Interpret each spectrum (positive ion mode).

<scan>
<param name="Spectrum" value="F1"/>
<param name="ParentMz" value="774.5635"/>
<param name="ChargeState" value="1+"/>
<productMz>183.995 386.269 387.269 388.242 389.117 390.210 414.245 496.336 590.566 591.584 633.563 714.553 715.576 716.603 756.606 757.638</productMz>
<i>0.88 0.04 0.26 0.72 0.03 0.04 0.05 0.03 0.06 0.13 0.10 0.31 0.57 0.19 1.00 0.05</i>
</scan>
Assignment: Best ion formula, uncertain: C42H81NO9P+. Retention 3158 s.

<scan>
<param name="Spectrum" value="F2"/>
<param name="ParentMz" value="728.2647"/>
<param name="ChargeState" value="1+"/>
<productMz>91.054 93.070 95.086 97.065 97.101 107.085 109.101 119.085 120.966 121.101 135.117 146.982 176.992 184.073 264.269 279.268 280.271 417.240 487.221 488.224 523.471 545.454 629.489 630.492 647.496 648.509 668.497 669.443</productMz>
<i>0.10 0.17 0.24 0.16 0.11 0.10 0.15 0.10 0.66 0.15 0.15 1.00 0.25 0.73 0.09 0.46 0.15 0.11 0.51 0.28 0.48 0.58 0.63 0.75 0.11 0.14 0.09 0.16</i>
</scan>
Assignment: Small ions: 135.117 C10H15+, 121.101 C9H13+, 119.085 C9H11+, 109.101 C8H13+, 107.085 C8H11+, 97.101 C7H13+, 97.065 C6H9O+, 95.086 C7H11+, 93.070 C7H9+, 91.054 C7H7+. Retention 3211 s.

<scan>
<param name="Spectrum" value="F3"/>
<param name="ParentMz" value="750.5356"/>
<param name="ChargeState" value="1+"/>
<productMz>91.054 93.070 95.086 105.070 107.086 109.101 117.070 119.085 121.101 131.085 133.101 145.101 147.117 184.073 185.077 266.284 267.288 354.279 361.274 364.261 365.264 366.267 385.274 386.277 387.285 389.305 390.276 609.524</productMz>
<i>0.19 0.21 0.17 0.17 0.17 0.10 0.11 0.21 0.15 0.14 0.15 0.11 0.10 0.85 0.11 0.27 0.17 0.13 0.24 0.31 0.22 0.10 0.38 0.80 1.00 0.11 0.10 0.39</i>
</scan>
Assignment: Small ions: 147.117 C11H15+, 145.101 C11H13+, 133.101 C10H13+, 131.085 C10H11+, 121.101 C9H13+, 119.085 C9H11+, 117.070 C9H9+, 109.101 C8H13+, 107.086 C8H11+, 105.070 C8H9+, 95.086 C7H11+, 93.070 C7H9+, 91.054 C7H7+. Retention 3252 s.

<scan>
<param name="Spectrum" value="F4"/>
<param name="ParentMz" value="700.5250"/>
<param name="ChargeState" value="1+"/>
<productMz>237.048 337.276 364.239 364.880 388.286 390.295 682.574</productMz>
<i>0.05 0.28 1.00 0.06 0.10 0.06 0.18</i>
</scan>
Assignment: Best ion formula, uncertain: C39H75NO7P+. (p = 0.86). Retention 3275 s.
Peak formulas, by exact mass: m/z 337.276 C24H35N+•

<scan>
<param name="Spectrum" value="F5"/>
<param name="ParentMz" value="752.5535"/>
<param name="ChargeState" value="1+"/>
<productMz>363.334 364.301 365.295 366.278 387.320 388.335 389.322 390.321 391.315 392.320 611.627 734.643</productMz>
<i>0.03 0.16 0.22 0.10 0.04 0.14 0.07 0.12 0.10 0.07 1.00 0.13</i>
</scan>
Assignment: Best ion formula, uncertain: C43H79NO7P+. A better scan would help confirm this. Some main peaks are unassigned, so the spectrum may be mixed. Retention 3341 s.

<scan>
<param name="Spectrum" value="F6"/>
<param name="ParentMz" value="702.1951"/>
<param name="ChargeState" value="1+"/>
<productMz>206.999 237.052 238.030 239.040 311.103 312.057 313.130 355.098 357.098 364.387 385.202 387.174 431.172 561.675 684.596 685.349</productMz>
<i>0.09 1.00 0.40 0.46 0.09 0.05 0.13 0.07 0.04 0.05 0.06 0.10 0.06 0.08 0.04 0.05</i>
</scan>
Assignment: Candidate ion formulas, none certain: C32H38N3O11P2+ (85% of fragment height). Retention 3361 s.

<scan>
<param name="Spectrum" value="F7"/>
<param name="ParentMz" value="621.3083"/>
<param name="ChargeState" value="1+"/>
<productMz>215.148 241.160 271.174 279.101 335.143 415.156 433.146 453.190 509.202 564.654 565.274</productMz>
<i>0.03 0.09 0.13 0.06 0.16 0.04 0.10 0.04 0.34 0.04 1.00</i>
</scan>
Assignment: Composition C33H51O7P2+; not identified further. A better scan would help confirm this. Some main peaks are unassigned, so the spectrum may be mixed. Retention 3364 s.

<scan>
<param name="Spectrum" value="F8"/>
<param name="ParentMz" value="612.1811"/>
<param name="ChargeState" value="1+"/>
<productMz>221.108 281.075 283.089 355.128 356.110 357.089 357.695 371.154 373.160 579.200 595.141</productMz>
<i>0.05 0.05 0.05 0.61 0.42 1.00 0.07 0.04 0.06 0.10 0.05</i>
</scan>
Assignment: Candidate ion formulas, none certain: C29H30N3O12+ (85% of fragment height). Retention 3437 s.

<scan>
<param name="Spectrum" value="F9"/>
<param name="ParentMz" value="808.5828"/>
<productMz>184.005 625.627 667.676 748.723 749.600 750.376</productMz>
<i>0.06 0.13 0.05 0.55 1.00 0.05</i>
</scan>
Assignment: Best ion formula, uncertain: C46H83NO8P+. Retention 3512 s.

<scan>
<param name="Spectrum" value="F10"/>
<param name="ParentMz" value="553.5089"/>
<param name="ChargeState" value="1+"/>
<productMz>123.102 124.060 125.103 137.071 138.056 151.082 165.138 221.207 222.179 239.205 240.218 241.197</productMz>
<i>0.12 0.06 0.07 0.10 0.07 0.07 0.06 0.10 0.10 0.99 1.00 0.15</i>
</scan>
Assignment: Small ions: 165.138 C10H17N2+, 137.071 C7H9N2O+. Retention 3588 s.

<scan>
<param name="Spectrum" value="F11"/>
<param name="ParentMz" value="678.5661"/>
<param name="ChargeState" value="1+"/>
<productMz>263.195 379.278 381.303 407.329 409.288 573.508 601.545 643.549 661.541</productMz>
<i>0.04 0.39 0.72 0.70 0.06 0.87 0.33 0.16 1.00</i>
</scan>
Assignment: Best ion formula, uncertain: C41H76NO6+. (p = 0.78). Retention 3629 s.
Peak formulas, by exact mass: m/z 573.508 C34H69O6+; m/z 601.545 C39H71NO3+•; m/z 661.541 C41H73O6+ (loss of NH3)

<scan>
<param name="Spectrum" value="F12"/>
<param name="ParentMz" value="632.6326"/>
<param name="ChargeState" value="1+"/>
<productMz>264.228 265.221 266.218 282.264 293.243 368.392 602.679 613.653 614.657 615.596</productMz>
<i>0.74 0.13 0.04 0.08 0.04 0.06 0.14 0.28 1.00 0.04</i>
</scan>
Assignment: Composition C42H82NO2+; not identified further. A better scan would help confirm this. Some main peaks are unassigned, so the spectrum may be mixed. Retention 3766 s.

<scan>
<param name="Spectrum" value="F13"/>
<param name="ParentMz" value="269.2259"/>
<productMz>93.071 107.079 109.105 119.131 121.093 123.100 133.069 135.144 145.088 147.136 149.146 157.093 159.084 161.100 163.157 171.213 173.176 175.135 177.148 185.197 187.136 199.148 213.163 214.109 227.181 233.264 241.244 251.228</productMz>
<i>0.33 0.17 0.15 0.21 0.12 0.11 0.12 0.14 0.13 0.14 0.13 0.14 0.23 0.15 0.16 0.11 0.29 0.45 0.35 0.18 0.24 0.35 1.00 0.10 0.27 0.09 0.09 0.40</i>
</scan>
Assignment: Best ion formula, uncertain: C20H29+. Some main peaks are unassigned, so the spectrum may be mixed. Retention 3806 s.

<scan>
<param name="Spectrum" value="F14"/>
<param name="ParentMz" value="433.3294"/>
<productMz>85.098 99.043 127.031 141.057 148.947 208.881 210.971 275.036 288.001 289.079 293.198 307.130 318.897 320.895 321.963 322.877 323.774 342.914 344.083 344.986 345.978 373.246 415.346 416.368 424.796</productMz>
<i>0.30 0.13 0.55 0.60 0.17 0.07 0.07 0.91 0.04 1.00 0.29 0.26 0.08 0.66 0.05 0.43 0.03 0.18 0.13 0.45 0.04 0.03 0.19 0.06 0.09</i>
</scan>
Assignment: Best ion formula, uncertain: C27H45O4+. The call may need more than this one scan. Some main peaks are unassigned, so the spectrum may be mixed. Retention 3811 s.

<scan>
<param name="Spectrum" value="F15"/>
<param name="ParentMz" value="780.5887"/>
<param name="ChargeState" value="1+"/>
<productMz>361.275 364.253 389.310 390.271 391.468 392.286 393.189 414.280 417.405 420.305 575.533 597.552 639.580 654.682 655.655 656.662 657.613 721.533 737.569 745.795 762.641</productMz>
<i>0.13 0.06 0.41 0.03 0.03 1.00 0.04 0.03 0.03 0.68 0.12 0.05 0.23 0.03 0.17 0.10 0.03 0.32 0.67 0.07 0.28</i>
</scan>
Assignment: Best ion formula, uncertain: C45H83NO7P+. Retention 3825 s.

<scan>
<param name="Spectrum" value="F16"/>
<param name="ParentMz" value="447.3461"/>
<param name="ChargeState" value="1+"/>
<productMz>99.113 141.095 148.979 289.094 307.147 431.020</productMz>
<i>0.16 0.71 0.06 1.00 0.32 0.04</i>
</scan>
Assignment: Best ion formula, uncertain: C28H47O4+. Some main peaks are unassigned, so the spectrum may be mixed. Retention 3841 s.

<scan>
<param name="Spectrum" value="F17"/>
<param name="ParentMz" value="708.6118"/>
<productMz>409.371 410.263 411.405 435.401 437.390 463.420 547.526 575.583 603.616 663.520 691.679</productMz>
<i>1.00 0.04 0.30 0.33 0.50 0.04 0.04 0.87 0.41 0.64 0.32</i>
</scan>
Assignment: Composition C43H82NO6+; not identified further. A better scan would help confirm this. Retention 3854 s.

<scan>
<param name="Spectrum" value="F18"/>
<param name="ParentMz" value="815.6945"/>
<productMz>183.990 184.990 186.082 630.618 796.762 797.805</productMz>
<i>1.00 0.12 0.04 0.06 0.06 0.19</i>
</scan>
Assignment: Best ion formula, uncertain: C47H96N2O6P+. A better scan would help confirm this. Retention 3894 s.

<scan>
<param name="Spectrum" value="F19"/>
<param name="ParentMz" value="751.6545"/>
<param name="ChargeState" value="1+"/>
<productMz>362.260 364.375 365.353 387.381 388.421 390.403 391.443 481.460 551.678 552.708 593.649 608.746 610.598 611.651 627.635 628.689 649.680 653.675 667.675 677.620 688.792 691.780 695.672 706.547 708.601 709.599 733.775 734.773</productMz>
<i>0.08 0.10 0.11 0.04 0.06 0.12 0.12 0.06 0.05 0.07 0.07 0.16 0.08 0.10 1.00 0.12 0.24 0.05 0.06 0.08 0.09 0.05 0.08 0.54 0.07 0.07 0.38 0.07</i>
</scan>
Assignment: Best ion formula, uncertain: C45H87N2O6+. Another ion of the same compound would help confirm this. Retention 3942 s.

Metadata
Sample origin: Mus musculus
MS platform: LTQ Orbitrap Velos Pro
This injection: time: 2 days; method: lipidomics LC-MS/MS positive mode, LTQ Orbitrap Velos Pro; material: lung
Project: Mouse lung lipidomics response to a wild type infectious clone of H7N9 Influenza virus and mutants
Tags: omics, lipidomics, H7N9
